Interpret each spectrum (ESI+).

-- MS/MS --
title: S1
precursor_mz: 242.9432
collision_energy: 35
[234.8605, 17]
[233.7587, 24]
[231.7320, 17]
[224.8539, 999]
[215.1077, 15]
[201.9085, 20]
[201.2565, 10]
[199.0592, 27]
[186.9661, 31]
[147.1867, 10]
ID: Likely inorganic or metal-containing ion. Eluted at 105.6 min.

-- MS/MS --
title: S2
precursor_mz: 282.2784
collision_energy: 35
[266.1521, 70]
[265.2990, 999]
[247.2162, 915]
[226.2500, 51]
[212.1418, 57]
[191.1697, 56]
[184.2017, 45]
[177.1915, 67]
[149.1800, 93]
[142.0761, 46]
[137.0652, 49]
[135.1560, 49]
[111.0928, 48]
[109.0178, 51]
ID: Ion formula probably C18H36NO+. Much of the strong signal is not assigned to this ion. Eluted at 96.4 min.

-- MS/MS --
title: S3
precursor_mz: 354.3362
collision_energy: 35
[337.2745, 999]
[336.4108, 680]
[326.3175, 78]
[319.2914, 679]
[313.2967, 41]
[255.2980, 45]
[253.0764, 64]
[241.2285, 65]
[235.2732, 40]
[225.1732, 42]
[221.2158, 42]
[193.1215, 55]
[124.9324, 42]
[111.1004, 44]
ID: Ion formula probably C22H44NO2+. Much of the strong signal is not assigned to this ion. Eluted at 104.8 min.

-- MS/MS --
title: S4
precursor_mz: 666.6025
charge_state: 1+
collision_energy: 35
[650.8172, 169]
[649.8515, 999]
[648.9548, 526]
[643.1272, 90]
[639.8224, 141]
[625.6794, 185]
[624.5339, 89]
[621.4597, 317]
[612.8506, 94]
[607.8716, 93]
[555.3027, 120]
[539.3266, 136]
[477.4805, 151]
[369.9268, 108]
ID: Likely inorganic or metal-containing ion. Eluted at 100.8 min.

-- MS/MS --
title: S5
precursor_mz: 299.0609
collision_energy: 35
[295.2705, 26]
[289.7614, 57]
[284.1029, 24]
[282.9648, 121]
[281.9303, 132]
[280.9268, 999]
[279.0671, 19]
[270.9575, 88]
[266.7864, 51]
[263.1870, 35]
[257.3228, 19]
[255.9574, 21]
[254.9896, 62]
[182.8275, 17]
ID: Likely inorganic or metal-containing ion. Eluted at 105.7 min.

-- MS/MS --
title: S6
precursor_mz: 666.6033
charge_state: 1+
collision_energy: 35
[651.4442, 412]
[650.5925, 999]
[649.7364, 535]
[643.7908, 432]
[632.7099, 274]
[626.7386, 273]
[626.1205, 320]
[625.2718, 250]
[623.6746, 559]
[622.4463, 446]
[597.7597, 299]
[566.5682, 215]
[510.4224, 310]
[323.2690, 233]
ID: Ion formula probably C41H80NO5+. This scan alone may not settle the call. Much of the strong signal is not assigned to this ion. Eluted at 103.4 min.

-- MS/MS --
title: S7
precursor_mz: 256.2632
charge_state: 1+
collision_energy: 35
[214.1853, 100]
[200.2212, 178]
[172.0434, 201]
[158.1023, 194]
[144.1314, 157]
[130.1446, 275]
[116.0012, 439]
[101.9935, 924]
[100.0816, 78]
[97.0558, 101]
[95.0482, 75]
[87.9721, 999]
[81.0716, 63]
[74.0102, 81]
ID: Ion formula probably C16H34NO+. Much of the strong signal is not assigned to this ion. Eluted at 104.4 min.

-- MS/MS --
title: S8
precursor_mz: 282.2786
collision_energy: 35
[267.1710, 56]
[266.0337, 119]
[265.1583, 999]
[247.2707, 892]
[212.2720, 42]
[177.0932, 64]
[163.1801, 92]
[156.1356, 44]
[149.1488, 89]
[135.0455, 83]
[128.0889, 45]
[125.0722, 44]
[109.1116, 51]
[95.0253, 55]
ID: Ion formula probably C18H36NO+. Much of the strong signal is not assigned to this ion. Eluted at 94.6 min.

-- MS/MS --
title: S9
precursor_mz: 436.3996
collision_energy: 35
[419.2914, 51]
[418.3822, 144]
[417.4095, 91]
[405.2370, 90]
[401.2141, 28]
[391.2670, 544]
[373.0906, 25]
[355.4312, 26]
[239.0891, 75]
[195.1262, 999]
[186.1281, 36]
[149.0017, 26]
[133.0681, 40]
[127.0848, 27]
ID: Ion formula probably C24H54NO5+. Eluted at 104.1 min.

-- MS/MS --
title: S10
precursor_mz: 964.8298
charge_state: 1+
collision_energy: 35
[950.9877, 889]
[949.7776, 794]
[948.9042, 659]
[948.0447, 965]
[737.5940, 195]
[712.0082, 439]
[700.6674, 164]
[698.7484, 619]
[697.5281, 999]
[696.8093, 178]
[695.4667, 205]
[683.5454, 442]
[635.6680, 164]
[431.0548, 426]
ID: Ion formula probably C62H110NO6+. Much of the strong signal is not assigned to this ion. Eluted at 96.4 min.

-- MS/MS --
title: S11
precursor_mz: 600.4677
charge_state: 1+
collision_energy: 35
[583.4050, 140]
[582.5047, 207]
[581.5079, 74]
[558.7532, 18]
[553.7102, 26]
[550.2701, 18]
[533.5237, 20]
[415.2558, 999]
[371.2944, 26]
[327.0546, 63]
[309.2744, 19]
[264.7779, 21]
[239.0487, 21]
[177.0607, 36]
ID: Ion formula probably C30H66NO10+. Eluted at 97.0 min.

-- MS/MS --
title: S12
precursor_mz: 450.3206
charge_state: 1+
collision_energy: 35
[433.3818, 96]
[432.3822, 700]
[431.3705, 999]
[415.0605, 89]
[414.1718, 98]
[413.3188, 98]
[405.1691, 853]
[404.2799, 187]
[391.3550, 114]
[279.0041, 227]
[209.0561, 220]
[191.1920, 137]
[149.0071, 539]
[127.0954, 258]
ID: Ion formula probably C26H44NO5+. Much of the strong signal is not assigned to this ion. The spectrum may be mixed. Eluted at 102.2 min.

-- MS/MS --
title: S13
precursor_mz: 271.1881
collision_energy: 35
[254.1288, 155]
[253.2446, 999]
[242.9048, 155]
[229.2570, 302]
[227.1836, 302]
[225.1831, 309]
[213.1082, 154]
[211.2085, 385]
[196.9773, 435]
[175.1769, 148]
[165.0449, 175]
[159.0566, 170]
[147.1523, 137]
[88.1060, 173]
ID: Precursor loses CH2O2 to 225.1831. No formula scored well. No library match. Eluted at 104.6 min.

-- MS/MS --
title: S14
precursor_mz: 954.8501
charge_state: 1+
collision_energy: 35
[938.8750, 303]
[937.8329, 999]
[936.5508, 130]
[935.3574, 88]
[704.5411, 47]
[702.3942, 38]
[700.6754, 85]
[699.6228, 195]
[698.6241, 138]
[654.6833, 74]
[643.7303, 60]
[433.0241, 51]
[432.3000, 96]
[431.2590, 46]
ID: Ion formula probably C61H112NO6+. Eluted at 98.6 min.

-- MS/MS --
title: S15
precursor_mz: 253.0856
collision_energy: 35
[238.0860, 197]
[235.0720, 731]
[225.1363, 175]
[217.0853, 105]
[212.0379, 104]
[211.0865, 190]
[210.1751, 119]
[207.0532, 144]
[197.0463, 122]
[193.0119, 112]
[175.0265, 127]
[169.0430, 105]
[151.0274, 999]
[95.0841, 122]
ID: Ion formula probably C16H13O3+. Much of the strong signal is not assigned to this ion. Eluted at 96.9 min.

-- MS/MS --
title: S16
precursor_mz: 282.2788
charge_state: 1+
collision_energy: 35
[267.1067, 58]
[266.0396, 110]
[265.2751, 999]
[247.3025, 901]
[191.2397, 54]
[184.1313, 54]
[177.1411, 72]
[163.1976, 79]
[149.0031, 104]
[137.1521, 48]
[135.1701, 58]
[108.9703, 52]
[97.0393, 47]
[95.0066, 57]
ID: Ion formula probably C18H36NO+. Much of the strong signal is not assigned to this ion. Eluted at 97.7 min.

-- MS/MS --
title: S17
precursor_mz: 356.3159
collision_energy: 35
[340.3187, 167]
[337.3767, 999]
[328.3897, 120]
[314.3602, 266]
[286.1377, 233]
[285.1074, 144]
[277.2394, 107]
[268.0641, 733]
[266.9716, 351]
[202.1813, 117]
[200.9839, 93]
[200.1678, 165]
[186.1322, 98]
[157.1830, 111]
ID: Ion formula probably C21H42NO3+. Much of the strong signal is not assigned to this ion. Eluted at 103.9 min.

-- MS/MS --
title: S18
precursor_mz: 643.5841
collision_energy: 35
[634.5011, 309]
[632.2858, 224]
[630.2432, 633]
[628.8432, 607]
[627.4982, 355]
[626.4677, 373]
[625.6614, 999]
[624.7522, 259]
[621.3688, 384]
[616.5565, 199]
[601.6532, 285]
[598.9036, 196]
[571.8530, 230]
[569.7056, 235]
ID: Likely inorganic or metal-containing ion. Eluted at 105.8 min.

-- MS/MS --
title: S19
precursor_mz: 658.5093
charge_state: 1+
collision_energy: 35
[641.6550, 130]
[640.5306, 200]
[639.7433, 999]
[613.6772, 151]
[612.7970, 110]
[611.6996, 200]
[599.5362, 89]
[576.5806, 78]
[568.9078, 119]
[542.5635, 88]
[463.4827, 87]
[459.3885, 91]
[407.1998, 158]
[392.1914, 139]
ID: Likely inorganic or metal-containing ion. Eluted at 100.6 min.

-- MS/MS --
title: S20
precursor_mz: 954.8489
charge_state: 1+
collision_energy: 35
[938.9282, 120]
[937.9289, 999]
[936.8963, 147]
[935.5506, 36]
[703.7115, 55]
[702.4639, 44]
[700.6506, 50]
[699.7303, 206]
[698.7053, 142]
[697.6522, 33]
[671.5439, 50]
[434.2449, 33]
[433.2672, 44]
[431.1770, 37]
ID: Ion formula probably C61H112NO6+. Much of the strong signal is not assigned to this ion. The spectrum may be mixed. Eluted at 98.1 min.

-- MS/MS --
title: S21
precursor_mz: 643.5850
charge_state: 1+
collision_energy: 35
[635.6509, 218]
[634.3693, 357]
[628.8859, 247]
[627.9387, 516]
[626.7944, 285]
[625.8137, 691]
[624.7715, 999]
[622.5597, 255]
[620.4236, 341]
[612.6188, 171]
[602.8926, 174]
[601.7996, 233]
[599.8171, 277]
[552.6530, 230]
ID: Likely inorganic or metal-containing ion. Eluted at 105.3 min.

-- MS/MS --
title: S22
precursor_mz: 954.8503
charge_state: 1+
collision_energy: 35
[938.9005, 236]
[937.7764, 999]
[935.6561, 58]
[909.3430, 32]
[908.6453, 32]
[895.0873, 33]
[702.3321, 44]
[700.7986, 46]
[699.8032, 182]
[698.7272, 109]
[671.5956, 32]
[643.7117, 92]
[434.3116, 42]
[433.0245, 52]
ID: Ion formula probably C61H112NO6+. Much of the strong signal is not assigned to this ion. Eluted at 95.7 min.

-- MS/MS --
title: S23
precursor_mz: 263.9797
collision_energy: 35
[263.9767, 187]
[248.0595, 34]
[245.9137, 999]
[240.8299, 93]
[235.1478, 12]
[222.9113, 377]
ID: Likely inorganic or metal-containing ion. Eluted at 105.2 min.

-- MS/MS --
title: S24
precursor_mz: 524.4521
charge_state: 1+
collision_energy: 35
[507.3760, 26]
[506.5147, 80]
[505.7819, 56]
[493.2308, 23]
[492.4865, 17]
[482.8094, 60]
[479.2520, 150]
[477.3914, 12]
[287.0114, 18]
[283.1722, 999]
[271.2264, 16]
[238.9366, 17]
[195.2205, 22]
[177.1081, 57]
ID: Ion formula probably C28H62NO7+. Much of the strong signal is not assigned to this ion. Eluted at 103.4 min.

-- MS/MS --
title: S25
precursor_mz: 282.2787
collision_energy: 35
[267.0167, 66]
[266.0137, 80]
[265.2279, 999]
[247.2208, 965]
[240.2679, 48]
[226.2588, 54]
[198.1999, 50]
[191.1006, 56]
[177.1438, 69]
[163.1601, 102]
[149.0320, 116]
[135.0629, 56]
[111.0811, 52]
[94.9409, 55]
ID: Ion formula probably C18H36NO+. Much of the strong signal is not assigned to this ion. Eluted at 96.9 min.

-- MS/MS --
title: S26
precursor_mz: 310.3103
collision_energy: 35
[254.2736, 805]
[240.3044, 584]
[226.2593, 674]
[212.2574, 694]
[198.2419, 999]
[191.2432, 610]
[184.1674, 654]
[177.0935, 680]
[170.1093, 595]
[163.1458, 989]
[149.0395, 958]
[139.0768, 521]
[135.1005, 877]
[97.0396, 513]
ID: Small ions: 97.0396 C4H5N2O+. No formula scored well. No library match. Eluted at 103.7 min.

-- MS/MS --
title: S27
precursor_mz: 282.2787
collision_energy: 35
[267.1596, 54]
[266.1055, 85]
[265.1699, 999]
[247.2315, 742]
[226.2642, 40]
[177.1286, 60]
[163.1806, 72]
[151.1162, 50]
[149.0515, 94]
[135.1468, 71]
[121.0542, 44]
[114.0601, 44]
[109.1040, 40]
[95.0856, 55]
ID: Ion formula probably C18H36NO+. The call may need more than this one scan. Much of the strong signal is not assigned to this ion. Eluted at 95.5 min.

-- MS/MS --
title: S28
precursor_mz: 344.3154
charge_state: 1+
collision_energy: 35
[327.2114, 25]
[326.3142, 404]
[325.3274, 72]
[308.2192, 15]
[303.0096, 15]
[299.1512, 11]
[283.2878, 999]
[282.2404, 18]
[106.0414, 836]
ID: Ion formula C20H42NO3+; adduct and structure open. Eluted at 100.6 min.

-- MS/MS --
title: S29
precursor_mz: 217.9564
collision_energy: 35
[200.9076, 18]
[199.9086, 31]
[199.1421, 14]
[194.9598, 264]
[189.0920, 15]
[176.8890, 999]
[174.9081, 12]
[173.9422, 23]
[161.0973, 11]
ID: Likely inorganic or metal-containing ion. Eluted at 105.3 min.

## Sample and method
MS platform: LTQ-FT (Thermo Fisher Scientific)
Sample metadata: blank injection
Title: LC-MS analysis of parsley
